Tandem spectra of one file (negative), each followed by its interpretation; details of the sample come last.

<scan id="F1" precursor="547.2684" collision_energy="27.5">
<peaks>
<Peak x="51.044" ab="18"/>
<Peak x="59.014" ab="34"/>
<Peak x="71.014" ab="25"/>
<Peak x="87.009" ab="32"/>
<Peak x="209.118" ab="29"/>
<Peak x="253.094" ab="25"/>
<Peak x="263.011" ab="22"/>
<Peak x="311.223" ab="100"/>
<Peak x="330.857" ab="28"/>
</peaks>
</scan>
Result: Ranked ion formulas (unconfirmed): C26H44O10P- (81% of fragment height). Top candidate: [M-H]- of C26H45O10P. Assuming C26H44O10P-: assigned ions: 311.223 C18H31O4-, 263.011 C12H8O5P-, 209.118 C12H17O3-, 87.009 C3H3O3-, 71.014 C3H3O2-, 59.014 C2H3O2-.

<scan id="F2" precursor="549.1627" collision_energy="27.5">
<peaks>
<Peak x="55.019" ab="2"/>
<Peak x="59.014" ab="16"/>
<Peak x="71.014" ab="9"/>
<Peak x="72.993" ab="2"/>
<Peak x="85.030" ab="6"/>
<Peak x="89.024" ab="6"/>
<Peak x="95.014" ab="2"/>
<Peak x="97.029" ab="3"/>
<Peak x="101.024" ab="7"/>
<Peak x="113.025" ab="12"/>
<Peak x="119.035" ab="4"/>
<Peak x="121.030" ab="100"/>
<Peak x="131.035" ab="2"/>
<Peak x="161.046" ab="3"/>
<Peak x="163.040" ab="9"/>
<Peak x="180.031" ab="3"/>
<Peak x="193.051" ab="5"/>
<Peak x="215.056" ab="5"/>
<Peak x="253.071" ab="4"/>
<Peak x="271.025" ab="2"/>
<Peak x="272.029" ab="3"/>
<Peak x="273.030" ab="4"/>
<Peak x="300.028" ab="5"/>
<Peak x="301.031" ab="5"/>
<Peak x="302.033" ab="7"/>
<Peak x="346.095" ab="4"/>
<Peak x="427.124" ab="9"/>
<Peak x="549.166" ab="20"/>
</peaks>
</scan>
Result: Ion formula probably C26H29O13-.
Peak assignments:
  m/z 59.014 C2H3O2-
  m/z 71.014 C3H3O2-
  m/z 85.030 C4H5O2-
  m/z 89.024 C3H5O3-
  m/z 101.024 C4H5O3-
  m/z 113.025 C5H5O3-
  m/z 121.030 C7H5O2-
  m/z 163.040 C9H7O3-
  m/z 193.051 C10H9O4-
  m/z 215.056 C9H11O6-
  m/z 427.124 C19H23O11-
  m/z 549.166 C26H29O13- precursor

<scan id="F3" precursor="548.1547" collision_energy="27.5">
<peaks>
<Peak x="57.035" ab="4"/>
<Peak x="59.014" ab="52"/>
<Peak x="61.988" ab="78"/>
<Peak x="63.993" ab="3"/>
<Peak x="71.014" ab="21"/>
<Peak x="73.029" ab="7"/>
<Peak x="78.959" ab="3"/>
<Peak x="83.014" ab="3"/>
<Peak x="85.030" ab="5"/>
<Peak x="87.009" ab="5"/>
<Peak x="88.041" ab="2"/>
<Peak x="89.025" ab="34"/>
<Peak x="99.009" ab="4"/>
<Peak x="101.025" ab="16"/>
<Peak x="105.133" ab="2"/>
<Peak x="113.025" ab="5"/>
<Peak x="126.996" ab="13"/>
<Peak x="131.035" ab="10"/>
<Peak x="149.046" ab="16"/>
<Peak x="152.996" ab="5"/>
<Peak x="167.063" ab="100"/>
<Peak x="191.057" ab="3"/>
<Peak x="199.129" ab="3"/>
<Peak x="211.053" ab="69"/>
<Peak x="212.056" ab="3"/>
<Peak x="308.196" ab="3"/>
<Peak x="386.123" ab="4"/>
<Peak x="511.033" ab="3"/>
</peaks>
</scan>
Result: By mass alone: 149.046 C5H9O5-, 101.025 C4H5O3-, 89.025 C3H5O3-, 73.029 C3H5O2-, 71.014 C3H3O2-, 59.014 C2H3O2-. Ranked ion formulas (unconfirmed): C22H31NO13P- (98% of fragment height).

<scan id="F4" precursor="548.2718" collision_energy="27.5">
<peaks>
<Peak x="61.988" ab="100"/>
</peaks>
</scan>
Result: Ranked ion formulas (unconfirmed): C25H42NO12- (75% of fragment height).

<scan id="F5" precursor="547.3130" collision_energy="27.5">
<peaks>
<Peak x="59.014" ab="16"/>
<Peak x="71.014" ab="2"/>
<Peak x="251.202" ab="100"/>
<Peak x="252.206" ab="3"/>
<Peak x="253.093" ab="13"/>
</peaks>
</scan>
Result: Ion formula probably C27H47O11-.
Peak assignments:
  m/z 59.014 C2H3O2-
  m/z 251.202 C16H27O2-
  m/z 253.093 C9H17O8-

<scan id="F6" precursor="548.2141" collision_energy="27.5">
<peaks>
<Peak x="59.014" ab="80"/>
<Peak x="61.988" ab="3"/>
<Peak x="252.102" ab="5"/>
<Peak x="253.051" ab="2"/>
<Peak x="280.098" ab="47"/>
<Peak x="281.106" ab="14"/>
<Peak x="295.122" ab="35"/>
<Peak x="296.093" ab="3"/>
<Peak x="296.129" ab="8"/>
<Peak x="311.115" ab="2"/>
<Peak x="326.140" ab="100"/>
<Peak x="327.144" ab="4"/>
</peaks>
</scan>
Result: Ion formula probably C27H34NO11-.
Peak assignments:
  m/z 59.014 C2H3O2-
  m/z 252.102 C16H14NO2-
  m/z 280.098 C17H14NO3-
  m/z 281.106 C17H15NO3-•
  m/z 295.122 C18H17NO3-•
  m/z 296.129 C18H18NO3-
  m/z 326.140 C19H20NO4-

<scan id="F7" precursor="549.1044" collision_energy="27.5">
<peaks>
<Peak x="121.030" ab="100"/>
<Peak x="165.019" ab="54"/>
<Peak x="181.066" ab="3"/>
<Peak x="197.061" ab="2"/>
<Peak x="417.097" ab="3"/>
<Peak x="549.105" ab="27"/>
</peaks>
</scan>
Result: Tentatively O=C(O)c1ccc(C(=O)OCCOC(=O)c2ccc(C(=O)OCCOC(=O)c3ccc(C(=O)O)cc3)cc2)cc1 or a related isomer (C28H22O12, [M-H]-).
Chance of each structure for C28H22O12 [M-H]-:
  O=C(O)c1ccc(C(=O)OCCOC(=O)c2ccc(C(=O)OCCOC(=O)c3ccc(C(=O)O)cc3)cc2)cc1 (0.38)
  not listed (0.62)
Peak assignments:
  m/z 121.030 C7H5O2-
  m/z 165.019 C8H5O4-
  m/z 549.105 C28H21O12- precursor

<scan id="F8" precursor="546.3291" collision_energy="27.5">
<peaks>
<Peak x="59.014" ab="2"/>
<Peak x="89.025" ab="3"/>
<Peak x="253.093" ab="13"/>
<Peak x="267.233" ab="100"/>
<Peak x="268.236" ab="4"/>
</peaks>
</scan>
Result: Ranked ion formulas (unconfirmed): C27H48NO10- (86% of fragment height). Assuming C27H48NO10-: fragment formulas: 267.233 C17H31O2-, 253.093 C9H17O8-.

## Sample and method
Study organism: Aconitum carmichaelii
Mass spectrometer: Q Exactive
Dataset: Reference metabolome of Aconitum carmichaelii, several tissues, redundant spectra removed
